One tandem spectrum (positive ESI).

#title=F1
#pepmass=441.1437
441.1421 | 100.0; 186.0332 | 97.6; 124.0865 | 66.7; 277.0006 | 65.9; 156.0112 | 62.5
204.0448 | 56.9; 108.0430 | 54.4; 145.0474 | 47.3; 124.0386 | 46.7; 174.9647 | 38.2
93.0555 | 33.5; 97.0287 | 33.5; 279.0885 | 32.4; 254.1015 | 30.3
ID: Likely Cc1cc(C)nc(NS(=O)(=O)c2ccc(NC3OC(CO)C(O)C(O)C3O)cc2)n1 (C18H24N4O7S, [M+H]+). (p = 0.70). RT 0.9 min.
Chance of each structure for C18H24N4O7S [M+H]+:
Cc1cc(C)nc(NS(=O)(=O)c2ccc(NC3OC(CO)C(O)C(O)C3O)cc2)n1 0.70
other 0.30
Annotated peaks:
m/z 441.1421 C18H25N4O7S+ (precursor)
m/z 156.0112 C6H6NO2S+
m/z 124.0865 C6H10N3+ (*Nc1nc(C)cc(C)n1)
m/z 124.0386 C6H6NO2+
m/z 97.0287 C5H5O2+
m/z 93.0555 C3H9O3+

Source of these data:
Source: Homo sapiens
Acquired on: maXis
Study design: Human breast milk was extracted with different solvents (methanol and ethanol at 50% and 80%) to compare extraction efficiency. Samples were analysed by C18 reversed-phase UHPLC-MS/MS in positive mode.
Method: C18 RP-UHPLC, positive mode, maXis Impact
Material: breast milk
Extract: 50% methanol
Project: Breast Milk metabolomics - Solvent Screen - take 2
